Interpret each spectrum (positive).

{"spectrum": "S1", "precursor": 596.2565, "ms2": {"126.027": 19,"159.121": 4,"199.154": [6, "C12H23S+"],"208.068": 12,"209.137": [5, "C13H21S+"],"213.168": [8, "C13H25S+"],"227.147": [16, "C13H23OS+"],"227.184": [5, "C14H27S+"],"229.162": 3,"241.199": 5,"319.245": 16,"320.249": 4,"335.241": 11,"337.256": 46,"338.260": 12,"460.250": 7,"462.269": 100,"463.274": 32,"464.272": 8,"478.264": 11,"479.269": 5,"480.280": 11}}
Result: Tentatively 3-Sulfocholyltaurine, CC(CCC(=O)NCCS(=O)(=O)O)C1CCC2C3C(O)CC4CC(OS(=O)(=O)O)CCC4(C)C3CC(O)C12C or a related isomer (C26H45NO10S2, [M+H]+). Class: Steroids and steroid derivatives. Estimated probability 0.52. RT = 4.2 min.
Possible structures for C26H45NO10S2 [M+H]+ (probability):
  3-Sulfocholyltaurine, CC(CCC(=O)NCCS(=O)(=O)O)C1CCC2C3C(O)CC4CC(OS(=O)(=O)O)CCC4(C)C3CC(O)C12C (40%)
  CC(CCC(=O)NCCS(=O)(=O)O)C1CCC2C3C(OS(=O)(=O)O)CC4CC(O)CCC4(C)C3CC(O)C12C (13%)
  CC(CCC(=O)NCCS(=O)(=O)O)C1CCC2C3C(OS(=O)(=O)O)C(O)C4CC(O)CCC4(C)C3CCC12C (6%)
  not listed (41%)

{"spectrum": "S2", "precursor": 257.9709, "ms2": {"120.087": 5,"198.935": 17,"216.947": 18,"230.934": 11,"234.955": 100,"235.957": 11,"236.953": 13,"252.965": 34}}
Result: Likely inorganic or metal-containing ion. Estimated probability 0.80. RT = 3.8 min

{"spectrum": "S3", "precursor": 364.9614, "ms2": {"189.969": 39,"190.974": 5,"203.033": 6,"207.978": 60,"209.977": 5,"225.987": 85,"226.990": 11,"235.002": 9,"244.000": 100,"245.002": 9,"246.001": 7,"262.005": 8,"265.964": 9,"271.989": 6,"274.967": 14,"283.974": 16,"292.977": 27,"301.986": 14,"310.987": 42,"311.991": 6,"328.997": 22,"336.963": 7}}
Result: Likely inorganic or metal-containing ion. Estimated probability 0.80. RT = 4.0 min

{"spectrum": "S4", "precursor": 433.2429, "ms2": {"139.079": 3,"229.079": 7,"246.030": 3,"247.091": 4,"255.218": 3,"333.178": 6,"351.186": 9,"361.152": [4, "C14H26NaO9+ loss of C5H12"],"361.223": 93,"362.225": 16,"363.234": 3,"369.197": 5,"433.244": [100, "precursor"]}}
Result: Ion C19H38NaO9+, likely [M+Na]+ of C19H38O9; structure open. Estimated probability 0.71. RT = 4.3 min.
Possible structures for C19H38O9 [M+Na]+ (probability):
  CCCCOCCOCCOCCOCCOCCOCCOCCC(=O)O (23%)
  not listed (77%)

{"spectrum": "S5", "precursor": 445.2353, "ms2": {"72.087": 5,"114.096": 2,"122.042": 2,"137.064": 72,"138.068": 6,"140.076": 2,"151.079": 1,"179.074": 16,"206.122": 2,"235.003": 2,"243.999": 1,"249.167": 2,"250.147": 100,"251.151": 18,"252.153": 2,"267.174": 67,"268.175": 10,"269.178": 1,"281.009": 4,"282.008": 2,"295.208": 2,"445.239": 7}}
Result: [M+H]+ of C24H32N2O6; best candidate, uncertain: JBIR-94, COc1cc(CCC(=O)NCCCCNC(=O)CCc2ccc(O)c(OC)c2)ccc1O. Class: Phenols. Estimated probability 0.67. RT = 4.0 min.
Possible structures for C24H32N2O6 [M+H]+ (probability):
  JBIR-94, COc1cc(CCC(=O)NCCCCNC(=O)CCc2ccc(O)c(OC)c2)ccc1O (67%)
  not listed (33%)

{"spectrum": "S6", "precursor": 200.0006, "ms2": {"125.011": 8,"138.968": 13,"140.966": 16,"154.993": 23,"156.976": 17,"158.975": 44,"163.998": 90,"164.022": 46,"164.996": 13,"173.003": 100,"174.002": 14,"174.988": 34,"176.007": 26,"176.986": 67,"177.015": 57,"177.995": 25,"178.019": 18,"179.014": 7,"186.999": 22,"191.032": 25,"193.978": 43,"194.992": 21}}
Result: Likely inorganic or metal-containing ion. This scan alone may not settle the call. Estimated probability 0.78. RT = 3.9 min

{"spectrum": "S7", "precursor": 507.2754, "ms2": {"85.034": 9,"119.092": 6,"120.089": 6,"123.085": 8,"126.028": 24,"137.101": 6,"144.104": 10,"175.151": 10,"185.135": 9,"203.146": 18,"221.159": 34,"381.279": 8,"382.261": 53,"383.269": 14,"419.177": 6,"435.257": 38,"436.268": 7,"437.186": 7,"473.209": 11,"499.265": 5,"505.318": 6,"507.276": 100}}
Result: Fragments with one fitting formula: 144.104 C7H14NO2+. RT = 4.2 min

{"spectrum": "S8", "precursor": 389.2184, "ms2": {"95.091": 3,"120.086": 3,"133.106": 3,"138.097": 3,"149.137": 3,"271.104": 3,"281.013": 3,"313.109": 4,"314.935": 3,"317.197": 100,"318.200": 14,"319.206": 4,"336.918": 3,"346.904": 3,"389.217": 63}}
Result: Ion C17H34NaO8+, likely [M+Na]+ of C17H34O8; structure open. This scan alone may not settle the call. Estimated probability 0.74. RT = 4.2 min.
Possible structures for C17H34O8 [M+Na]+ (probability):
  CCCCOCCOCCOCCOCCOCCOCCC(=O)O (23%)
  not listed (77%)

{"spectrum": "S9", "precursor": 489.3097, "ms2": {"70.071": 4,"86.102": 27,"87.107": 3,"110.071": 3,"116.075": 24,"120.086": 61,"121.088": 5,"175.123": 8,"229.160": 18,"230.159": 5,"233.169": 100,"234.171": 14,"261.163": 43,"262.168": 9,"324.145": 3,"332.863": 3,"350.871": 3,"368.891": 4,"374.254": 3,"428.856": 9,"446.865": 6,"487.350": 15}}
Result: Ion formula C26H41N4O5+; adduct and structure open. This scan alone may not settle the call. Much of the strong signal is not assigned to this ion. RT = 4.1 min

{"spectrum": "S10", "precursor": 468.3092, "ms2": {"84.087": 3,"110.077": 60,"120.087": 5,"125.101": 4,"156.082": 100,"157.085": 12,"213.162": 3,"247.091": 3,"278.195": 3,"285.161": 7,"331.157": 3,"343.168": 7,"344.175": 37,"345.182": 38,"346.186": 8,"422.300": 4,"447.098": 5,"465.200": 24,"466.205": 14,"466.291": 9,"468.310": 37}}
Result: Ion formula probably C24H42N3O6+. This scan alone may not settle the call. RT = 4.2 min

{"spectrum": "S11", "precursor": 549.2931, "ms2": {"86.102": 9,"100.081": 13,"116.076": 31,"120.086": 21,"146.086": 100,"147.087": 10,"159.095": 3,"181.054": 3,"206.124": 3,"213.163": [5, "C16H21+"],"239.180": [10, "C18H23+"],"241.162": 3,"259.168": [68, "C12H23N2O4+"],"260.171": 14,"263.143": 30,"264.145": 8,"267.177": [5, "C19H23O+"],"287.164": 30,"288.167": 5,"434.226": 6,"526.506": 2,"547.328": 4}}
Result: Ion formula probably C27H41N4O8+. Estimated probability 0.63. RT = 3.8 min

{"spectrum": "S12", "precursor": 594.2423, "ms2": {"126.027": 25,"208.068": 28,"209.137": [15, "C13H21S+"],"227.146": 18,"263.144": [10, "C19H19O+"],"301.180": [10, "C19H25O3+"],"317.229": 10,"331.088": 9,"335.240": 75,"336.244": 20,"352.163": 9,"353.251": 14,"460.252": 61,"461.255": 20,"478.265": 100,"479.269": 33,"480.275": 11,"554.248": 11,"570.242": 16,"572.259": 22,"591.262": 43,"592.260": 23}}
Result: Ion C26H44NO10S2+, likely [M+H]+ of C26H43NO10S2; structure open. Class: Steroids and steroid derivatives. Estimated probability 0.83. RT = 4.2 min.
Possible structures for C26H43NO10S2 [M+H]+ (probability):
  CC(CCC(=O)NCCS(=O)(=O)O)C1CCC2C3C(=O)CC4CC(OS(=O)(=O)O)CCC4(C)C3CC(O)C12C (in silico) (4%)
  CC(CCC(=O)NCCS(=O)(=O)O)C1CCC2C3C(OS(=O)(=O)O)CC4CC(=O)CCC4(C)C3CC(O)C12C (in silico) (3%)
  CC(CCC(=O)NCCS(=O)(=O)O)C1CCC2C3C(O)CC4CC(=O)CCC4(C)C3CC(OS(=O)(=O)O)C12C (in silico) (3%)
  not listed (90%)

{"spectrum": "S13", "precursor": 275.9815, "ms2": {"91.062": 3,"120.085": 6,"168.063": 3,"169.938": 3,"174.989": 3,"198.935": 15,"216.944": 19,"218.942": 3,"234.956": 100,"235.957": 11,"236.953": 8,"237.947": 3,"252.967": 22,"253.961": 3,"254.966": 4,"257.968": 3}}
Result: Likely inorganic or metal-containing ion. Estimated probability 0.80. RT = 3.9 min

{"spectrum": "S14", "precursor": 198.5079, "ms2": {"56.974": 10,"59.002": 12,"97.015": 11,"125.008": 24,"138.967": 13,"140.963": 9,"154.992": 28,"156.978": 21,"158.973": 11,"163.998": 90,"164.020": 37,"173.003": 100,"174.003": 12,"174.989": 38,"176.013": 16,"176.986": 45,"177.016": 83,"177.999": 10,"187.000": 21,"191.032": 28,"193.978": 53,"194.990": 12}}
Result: Likely inorganic or metal-containing ion. This scan alone may not settle the call. Estimated probability 0.72. RT = 3.9 min

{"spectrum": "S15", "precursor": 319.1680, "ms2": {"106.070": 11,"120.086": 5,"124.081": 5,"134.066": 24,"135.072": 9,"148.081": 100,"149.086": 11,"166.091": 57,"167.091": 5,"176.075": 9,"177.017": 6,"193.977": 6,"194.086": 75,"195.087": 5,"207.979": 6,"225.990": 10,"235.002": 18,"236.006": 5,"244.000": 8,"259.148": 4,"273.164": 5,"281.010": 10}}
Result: Ion formula probably C17H23N2O4+. This scan alone may not settle the call. Much of the strong signal is not assigned to this ion. RT = 4.0 min

{"spectrum": "S16", "precursor": 311.0843, "ms2": {"92.055": [24, "C3H10NS+"],"108.050": [39, "C3H10NOS+"],"110.064": 4,"125.064": 3,"127.055": 3,"141.059": 4,"154.066": 13,"155.074": 8,"156.016": 37,"156.082": [100, "C11H10N+ loss of CH5N3O4S"],"157.018": 3,"157.084": 5,"173.063": [7, "C8H13O2S+ loss of C4H2N4O2"],"192.003": 5,"207.026": 8,"218.027": [7, "C11H8NO2S+ loss of CH7N3O2"],"223.988": 4,"230.083": 5,"245.107": [10, "C12H13N4O2+ loss of H2O2S"],"249.990": 14,"265.013": 10,"311.085": [16, "precursor"]}}
Result: Likely Sulfadimethoxine, COc1cc(NS(=O)(=O)c2ccc(N)cc2)nc(OC)n1 (C12H14N4O4S, [M+H]+). Class: Benzene and substituted derivatives. Estimated probability 0.75. RT = 4.1 min.
Possible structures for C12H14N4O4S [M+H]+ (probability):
  Sulfadimethoxine, COc1cc(NS(=O)(=O)c2ccc(N)cc2)nc(OC)n1 (75%)
  sulphamoprine, COc1cc(OC)nc(NS(=O)(=O)c2ccc(N)cc2)n1 (9%)
  Sulfadoxine, COc1ncnc(NS(=O)(=O)c2ccc(N)cc2)c1OC (5%)
  not listed (11%)

{"spectrum": "S17", "precursor": 502.2934, "ms2": {"72.089": 6,"86.103": 5,"120.086": 6,"132.070": 4,"137.065": 22,"179.074": 4,"206.121": 4,"225.168": 4,"235.148": [18, "C18H19+"],"236.133": 100,"237.135": 15,"250.145": [9, "C14H20NO3+"],"253.162": [8, "C18H21O+"],"279.133": 4,"306.223": [19, "C22H28N+ loss of C5H12N2O6"],"307.206": 22,"308.210": 4,"324.232": 18,"325.235": 4,"485.269": [11, "C27H37N2O6+ loss of NH3"],"486.272": 6,"502.295": [56, "precursor"]}}
Result: Ion formula probably C27H40N3O6+. Estimated probability 0.60. RT = 3.5 min.
Possible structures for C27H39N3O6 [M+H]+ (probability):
  COc1cc(CCC(=O)NCCCN(CCCCN)C(=O)CCc2ccc(O)c(OC)c2)ccc1O (in silico) (9%)
  COc1cc(CCC(=O)NCCCCNCCCNC(=O)CCc2ccc(O)c(OC)c2)ccc1O (in silico) (4%)
  not listed (87%)

{"spectrum": "S18", "precursor": 618.2375, "ms2": {"148.009": 87,"337.258": 10,"373.178": 50,"374.180": 11,"393.244": 10,"395.257": 57,"396.262": 25,"462.266": 10,"464.220": [20, "C21H38NO6S2+ loss of C5H7NaO4"],"465.226": 15,"484.251": 80,"485.252": 29,"486.252": 9,"502.260": 100,"503.262": 28,"518.250": 10,"520.269": 90,"521.274": 32,"522.253": 30,"523.255": 11,"536.265": 21,"538.278": 22}}
Result: Ion formula probably C26H45NNaO10S2+. Estimated probability 0.69. RT = 4.3 min.
Possible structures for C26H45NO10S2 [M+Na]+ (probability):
  3-Sulfocholyltaurine, CC(CCC(=O)NCCS(=O)(=O)O)C1CCC2C3C(O)CC4CC(OS(=O)(=O)O)CCC4(C)C3CC(O)C12C (20%)
  not listed (80%)

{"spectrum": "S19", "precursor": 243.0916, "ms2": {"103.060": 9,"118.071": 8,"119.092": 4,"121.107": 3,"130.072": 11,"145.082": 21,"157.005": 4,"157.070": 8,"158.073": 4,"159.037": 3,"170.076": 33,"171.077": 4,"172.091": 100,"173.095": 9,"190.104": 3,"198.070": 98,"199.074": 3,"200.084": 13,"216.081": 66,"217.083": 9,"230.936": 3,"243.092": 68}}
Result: Mass differences fit HCN to 216.081, CH3NO to 198.070. Ranked ion formulas (unconfirmed): C9H15N4O2S+ 0.15; C11H16ClN2O2+ 0.09. RT = 3.8 min

{"spectrum": "S20", "precursor": 639.3245, "ms2": {"116.076": 38,"120.085": 26,"218.106": 24,"236.116": 25,"251.142": [21, "C13H19N2O3+"],"263.143": 100,"265.159": 45,"269.151": [16, "C13H21N2O4+"],"279.138": 31,"293.155": [26, "C20H21O2+"],"295.168": [54, "C15H23N2O4+"],"296.173": 15,"297.149": [20, "C19H21O3+"],"313.179": [59, "C15H25N2O5+"],"314.183": 17,"323.163": 46,"331.190": 40,"341.175": 34,"359.186": 20,"440.223": 25,"470.230": 31,"585.293": [14, "C30H41N4O8+ loss of 3 H2O"]}}
Result: Ion formula probably C30H47N4O11+. Estimated probability 0.64. RT = 3.6 min.
Possible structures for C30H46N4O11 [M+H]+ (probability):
  CC(C)CC(NC(=O)C(NCC(=O)C(O)C(O)C(O)CO)C(C)O)C(=O)NC(Cc1ccccc1)C(=O)N1CCCC1C(=O)O (in silico) (14%)
  not listed (86%)

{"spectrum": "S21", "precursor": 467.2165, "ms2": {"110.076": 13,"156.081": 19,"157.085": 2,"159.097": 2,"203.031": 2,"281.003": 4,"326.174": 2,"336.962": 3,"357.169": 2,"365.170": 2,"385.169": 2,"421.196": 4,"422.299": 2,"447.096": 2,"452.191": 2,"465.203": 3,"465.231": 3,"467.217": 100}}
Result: Ion formula probably C24H32N2NaO6+. This ion alone may not settle the call. RT = 4.0 min

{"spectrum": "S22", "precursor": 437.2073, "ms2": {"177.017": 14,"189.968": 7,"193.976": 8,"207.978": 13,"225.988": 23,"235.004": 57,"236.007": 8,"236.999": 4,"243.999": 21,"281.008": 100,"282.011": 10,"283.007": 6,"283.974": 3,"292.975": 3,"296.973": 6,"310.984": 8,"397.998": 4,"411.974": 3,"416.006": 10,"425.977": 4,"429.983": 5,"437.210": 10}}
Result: Ion formula probably C23H30N2NaO5+. This ion alone may not settle the call. Much of the strong signal is not assigned to this ion. RT = 3.9 min

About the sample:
Species: Mus musculus
Mass spectrometer: impact
Sample metadata: treatment: Trypanosoma cruzi infection (CL+Luc); infection phase: post; health: Chagas disease (infected); method: LC-MS C18 positive ESI, maXis Impact; material: feces; extract: 50% methanol; latitude and longitude as deposited: 32.84 N, 117.26 W; time: day 14 post-infection
